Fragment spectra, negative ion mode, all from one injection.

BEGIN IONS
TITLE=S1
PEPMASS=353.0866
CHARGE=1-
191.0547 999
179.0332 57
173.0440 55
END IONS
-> Likely Chlorogenic Acid, O=C(C=Cc1ccc(O)c(O)c1)OC1CC(O)(C(=O)O)CC(O)C1O (C16H18O9, [M-H]-). Likely class: Organooxygen compounds. Eluted at 484 s. CE 30.
Candidates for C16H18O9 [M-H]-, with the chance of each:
- Chlorogenic Acid, O=C(C=Cc1ccc(O)c(O)c1)OC1CC(O)(C(=O)O)CC(O)C1O (0.89)
- none of these (0.11)

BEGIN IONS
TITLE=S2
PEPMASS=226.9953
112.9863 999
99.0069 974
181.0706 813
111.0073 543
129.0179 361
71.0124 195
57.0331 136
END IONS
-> Ion C6H8ClO7-, likely [M-H]- of C6H9ClO7; structure open. A better scan would help confirm this. Eluted at 483 s. CE 30.
Candidates, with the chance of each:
- O=C1OC(C(O)CO)C2(O)OC12O as [M+Cl]- (0.06)
- 5-[(1S)-1,2-dihydroxyethyl]-4-hydroperoxyoxolane-2,3-dione, O=C1OC(C(O)CO)C(OO)C1=O as [M+Cl]- (0.05)
- 5-[(1S)-1,2-dihydroxyethyl]-3,3-dihydroxyoxolane-2,4-dione, O=C1OC(C(O)CO)C(=O)C1(O)O as [M+Cl]- (0.05)
- O=C(O)C(O)C(O)C(Cl)C(O)C(=O)O as [M-H]- (in silico) (0.03)
- none of these (0.81)

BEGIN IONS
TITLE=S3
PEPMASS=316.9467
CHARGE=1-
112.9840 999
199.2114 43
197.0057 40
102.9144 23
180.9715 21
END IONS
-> Reads as salt cluster ion (C5H5O10Na4-). A better scan would help confirm this. Eluted at 480 s. CE 30.

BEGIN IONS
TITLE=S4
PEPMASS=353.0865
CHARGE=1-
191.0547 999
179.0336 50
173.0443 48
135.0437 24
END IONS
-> Likely Chlorogenic Acid, O=C(C=Cc1ccc(O)c(O)c1)OC1CC(O)(C(=O)O)CC(O)C1O (C16H18O9, [M-H]-). Likely class: Organooxygen compounds. Eluted at 480 s. CE 30.
Candidates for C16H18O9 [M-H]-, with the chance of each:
- Chlorogenic Acid, O=C(C=Cc1ccc(O)c(O)c1)OC1CC(O)(C(=O)O)CC(O)C1O (0.89)
- none of these (0.11)

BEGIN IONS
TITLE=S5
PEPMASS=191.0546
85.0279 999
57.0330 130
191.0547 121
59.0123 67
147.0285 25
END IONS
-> Likely Quinic acid, O=C(O)C1(O)CC(O)C(O)C(O)C1 (C7H12O6, [M-H]-). The spectrum may be mixed. Eluted at 485 s. CE 30.
Candidates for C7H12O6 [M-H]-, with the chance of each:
- Quinic acid, O=C(O)C1(O)CC(O)C(O)C(O)C1 (0.80)
- none of these (0.20)

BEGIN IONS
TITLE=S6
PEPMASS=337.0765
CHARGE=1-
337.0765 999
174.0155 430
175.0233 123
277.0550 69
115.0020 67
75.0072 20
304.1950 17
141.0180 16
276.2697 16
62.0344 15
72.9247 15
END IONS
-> Neutral losses: C2H4O2 to 277.0550, C6H10O5 to 175.0233. Best ion formula, uncertain: C12H17O11-. Eluted at 480 s. CE 30.

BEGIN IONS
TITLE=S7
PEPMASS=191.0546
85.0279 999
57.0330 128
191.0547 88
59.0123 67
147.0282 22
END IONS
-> Likely Quinic acid, O=C(O)C1(O)CC(O)C(O)C(O)C1 (C7H12O6, [M-H]-). The spectrum may be mixed. Eluted at 481 s. CE 30.
Candidates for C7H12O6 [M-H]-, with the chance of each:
- Quinic acid, O=C(O)C1(O)CC(O)C(O)C(O)C1 (0.78)
- none of these (0.22)

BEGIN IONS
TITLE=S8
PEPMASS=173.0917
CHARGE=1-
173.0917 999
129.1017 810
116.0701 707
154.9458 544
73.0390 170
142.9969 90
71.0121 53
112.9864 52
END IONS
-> Neutral losses: CO2 to 129.1017. Ion C7H13N2O3-, likely [M-H]- of C7H14N2O3; structure open. Likely class: Carboxylic acids and derivatives. A better scan would help confirm this. Eluted at 483 s. CE 30.

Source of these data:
Organism or sample type: Homo sapiens
Instrument: Thermo Q Exactive Plus Orbitrap
Preparation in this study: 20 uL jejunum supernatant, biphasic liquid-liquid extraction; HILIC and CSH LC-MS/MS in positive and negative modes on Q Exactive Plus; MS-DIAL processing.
Material: jejunum lumen supernatant
Method: HILIC, negative mode
Time: time point 7
Sample metadata: factor: Time point 7
Study: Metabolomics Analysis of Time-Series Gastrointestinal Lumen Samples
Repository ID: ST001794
